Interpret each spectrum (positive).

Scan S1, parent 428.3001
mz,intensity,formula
55.0547,2,
57.0340,1,
59.9593,1,
67.0548,2,
69.0704,1,
81.0699,3,
93.0697,3,
95.0855,2,
98.0602,3,
98.0964,15,C6H12N+
100.0758,2,
101.0597,8,C5H9O2+
107.0855,2,
116.0704,3,
118.0862,8,C5H12NO2+
121.1005,1,
126.0912,40,C7H12NO+
133.1009,3,
143.0858,1,
143.1298,1,
144.1017,100,C7H14NO2+
145.1053,4,
149.1318,3,
177.1275,2,
195.1377,9,C12H19O2+
202.1440,2,
213.1489,3,
216.1429,1,
242.1752,7,C13H24NO3+
293.2111,2,
338.2325,12,C19H32NO4+ (loss of C4H10O2)
356.2430,46,C19H34NO5+ (loss of C4H8O)
357.2451,5,
366.2404,2,
428.3003,31,precursor
Ion formula probably C23H42NO6+. (p = 0.70). tR 4.0 min.

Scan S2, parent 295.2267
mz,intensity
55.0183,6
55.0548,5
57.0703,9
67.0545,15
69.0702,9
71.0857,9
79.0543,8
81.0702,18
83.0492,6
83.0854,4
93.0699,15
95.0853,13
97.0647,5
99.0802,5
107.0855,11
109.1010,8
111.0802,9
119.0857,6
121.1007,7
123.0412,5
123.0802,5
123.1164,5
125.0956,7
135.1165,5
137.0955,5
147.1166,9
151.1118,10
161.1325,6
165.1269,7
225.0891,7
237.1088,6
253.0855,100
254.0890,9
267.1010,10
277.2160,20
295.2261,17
Composition C18H31O3+; not identified further. tR 4.4 min.

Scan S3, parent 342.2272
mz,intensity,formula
50.9238,4,
55.9778,4,
71.0856,7,C5H11+
81.0699,6,C6H9+
86.0600,20,C4H8NO+
98.0964,18,C6H12N+
116.1068,17,C6H14NO+
142.0861,6,C7H12NO2+
143.1064,14,C8H15O2+
190.1219,8,
208.1323,10,C12H18NO2+
214.1801,17,C12H24NO2+
226.1444,42,C12H20NO3+
244.1544,100,C12H22NO4+ (loss of C6H10O)
324.2164,7,C18H30NO4+ (loss of H2O)
342.2264,7,precursor
Ion formula probably C18H32NO5+. (p = 0.82). tR 4.1 min.

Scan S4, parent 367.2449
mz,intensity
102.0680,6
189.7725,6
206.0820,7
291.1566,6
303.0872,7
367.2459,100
Ion formula probably C19H36NaO5+. This scan alone may not settle the call. tR 4.4 min.

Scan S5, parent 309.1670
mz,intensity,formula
55.0547,2,C4H7+
67.0544,3,C5H7+
69.0701,5,C5H9+
81.0700,11,C6H9+
91.0543,3,C7H7+
93.0698,3,C7H9+
95.0489,2,C6H7O+
95.0856,4,C7H11+
97.0646,2,C6H9O+
97.1011,3,C7H13+
105.0699,2,C8H9+
107.0853,7,C8H11+
109.0648,4,C7H9O+
111.0807,2,C7H11O+
116.8603,2,
119.0853,3,C9H11+
121.1006,3,C9H13+
123.0804,2,C8H11O+
123.1168,3,C9H15+
125.0963,3,C8H13O+
125.1301,2,
127.0753,2,C7H11O2+
131.0858,3,C10H11+
133.1006,2,C10H13+
147.1160,3,C11H15+
163.0421,2,
167.1092,2,
273.1846,5,
291.1573,5,C15H24NaO4+ (loss of H2O)
291.1946,6,
309.1667,100,precursor
Ion formula probably C15H26NaO5+. (p = 0.53). tR 4.2 min.

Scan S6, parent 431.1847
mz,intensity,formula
54.9068,4,
81.0698,7,C6H9+
107.0489,25,C7H7O+
118.0862,18,
121.0650,8,C8H9O+
125.0960,6,C8H13O+
133.0646,100,C9H9O+
144.1012,7,
145.0650,25,C10H9O+
146.0270,11,
171.0806,20,C12H11O+
239.1069,11,C16H15O2+
275.1078,6,
319.1315,14,
336.3944,6,
Composition C27H27O5+; not identified further. This scan alone may not settle the call. (p = 0.92). tR 4.1 min.

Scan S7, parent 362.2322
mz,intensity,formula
90.0812,5,
95.0859,6,C7H11+
230.1539,16,C15H20NO+
344.2224,51,C21H30NO3+ (loss of H2O)
362.2326,100,precursor
Ion formula probably C21H32NO4+. (p = 0.78). tR 4.1 min.

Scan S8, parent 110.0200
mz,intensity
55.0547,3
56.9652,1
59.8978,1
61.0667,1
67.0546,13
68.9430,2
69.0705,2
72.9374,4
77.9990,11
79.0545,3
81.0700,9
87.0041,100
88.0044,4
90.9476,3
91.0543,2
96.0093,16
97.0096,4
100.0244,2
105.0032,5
No confident formula. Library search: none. tR 4.3 min.

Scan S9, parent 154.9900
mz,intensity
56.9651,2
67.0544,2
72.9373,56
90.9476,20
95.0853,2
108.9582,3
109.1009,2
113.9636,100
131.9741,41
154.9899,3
Reads as inorganic or metal-containing ion. (p = 0.80). tR 4.5 min.

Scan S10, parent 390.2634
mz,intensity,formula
50.0760,3,
55.0546,4,C4H7+
58.9909,3,
70.9309,3,
76.0045,3,
99.8884,4,
101.0596,9,C5H9O2+
173.1320,4,C13H17+
242.2238,3,
272.2003,21,C18H26NO+
290.2112,24,C18H28NO2+
367.0663,4,
390.2649,100,precursor
Composition C23H36NO4+; not identified further. This scan alone may not settle the call. (p = 0.95). tR 4.1 min.

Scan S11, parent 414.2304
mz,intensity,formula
67.0545,3,
79.0543,3,
81.0698,4,C6H9+
85.0647,2,
86.0058,7,C3H4NS+
91.0542,4,C7H7+
93.0698,6,C7H9+
95.0853,5,C7H11+
97.1013,2,
104.9137,2,
105.0700,2,
119.0858,3,
121.1015,2,
122.0271,3,
123.0415,3,
131.0166,5,C5H7O2S+
132.0112,59,C4H6NO2S+
133.0646,6,C9H9O+
133.1014,3,
135.1164,3,
146.0267,6,C5H8NO2S+
147.1168,2,
157.1003,2,
161.1326,4,C12H17+
175.1487,3,
185.1318,3,
187.1484,2,
221.1536,5,C14H21O2+
228.1050,6,C11H18NO2S+
238.1813,4,
296.1670,11,C16H26NO2S+
321.1457,2,
324.1623,8,C17H26NO3S+ (loss of C4H10O2)
342.1731,100,C17H28NO4S+ (loss of C4H8O)
343.1765,12,
414.2278,13,precursor
C21H36NO5S+; most likely C21H35NO5S as [M+H]+. No structure assigned. (p = 0.71). tR 4.3 min.

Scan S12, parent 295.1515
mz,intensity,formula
60.0075,6,
67.0545,8,C5H7+
69.0701,8,C5H9+
79.0543,9,C6H7+
81.0700,22,C6H9+
83.0626,6,
93.0698,7,C7H9+
95.0857,11,C7H11+
97.1008,7,C7H13+
107.0853,8,C8H11+
109.0645,7,C7H9O+
109.1008,13,C8H13+
119.9426,6,
121.1012,8,C9H13+
133.1011,12,C10H13+
135.1170,12,C10H15+
237.1107,6,
249.2006,6,
276.2014,8,
277.2152,19,
295.1514,100,precursor
C14H24NaO5+; most likely C14H24O5 as [M+Na]+. No structure assigned. This scan alone may not settle the call. (p = 0.75). tR 4.2 min.

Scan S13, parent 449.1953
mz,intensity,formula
87.8685,5,
107.0489,19,C7H7O+
121.0642,6,C8H9O+
127.0400,4,
133.0645,100,C9H9O+
136.0615,30,
145.0644,26,C10H9O+
171.0804,37,C12H11O+
181.1222,5,C11H17O2+
191.7773,4,
248.8089,5,
265.1236,9,
275.1060,12,C19H15O2+
293.1177,6,C19H17O3+
301.1207,5,
319.1333,10,C21H19O3+
337.1435,7,C21H21O4+
404.2904,10,
C27H29O6+; most likely C27H28O6 as [M+H]+. No structure assigned. (p = 0.87). tR 4.1 min.

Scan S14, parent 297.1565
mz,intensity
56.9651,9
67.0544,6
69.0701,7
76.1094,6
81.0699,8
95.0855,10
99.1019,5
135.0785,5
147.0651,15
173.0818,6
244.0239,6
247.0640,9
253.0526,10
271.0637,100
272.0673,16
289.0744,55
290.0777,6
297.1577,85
Reads as magnesium adduct ion (MgC9H27N3O4S+). (p = 0.55). tR 4.4 min.

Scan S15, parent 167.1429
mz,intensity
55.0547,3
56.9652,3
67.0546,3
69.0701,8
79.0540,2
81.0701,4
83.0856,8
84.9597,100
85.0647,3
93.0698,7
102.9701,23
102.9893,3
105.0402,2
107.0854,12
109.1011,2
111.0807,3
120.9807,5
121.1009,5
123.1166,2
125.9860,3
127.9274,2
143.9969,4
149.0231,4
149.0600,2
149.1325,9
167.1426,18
Composition C11H19O+; not identified further. Some main peaks are unassigned, so the spectrum may be mixed. tR 4.2 min.

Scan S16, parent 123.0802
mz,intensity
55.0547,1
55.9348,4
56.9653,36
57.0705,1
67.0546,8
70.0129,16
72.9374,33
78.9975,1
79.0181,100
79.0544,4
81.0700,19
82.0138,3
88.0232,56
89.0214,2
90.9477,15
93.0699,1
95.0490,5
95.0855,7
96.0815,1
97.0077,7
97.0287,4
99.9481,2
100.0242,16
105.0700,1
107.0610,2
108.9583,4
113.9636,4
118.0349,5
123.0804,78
C8H11O+; most likely C8H10O as [M+H]+. No structure assigned. tR 4.3 min.

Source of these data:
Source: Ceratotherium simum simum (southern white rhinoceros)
Acquired on: Q Exactive
Preparation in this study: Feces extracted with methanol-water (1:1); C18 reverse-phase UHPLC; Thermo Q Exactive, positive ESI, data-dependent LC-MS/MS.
Sample metadata: sex: female; latitude and longitude as deposited: 32.88 N, 117.23 W; health: healthy; setting: zoo; material: feces; extract: methanol-water (1:1); method: C18 reverse phase, positive ESI, Q Exactive
Data set: SD Zoo - Rhino fecal samples 2019
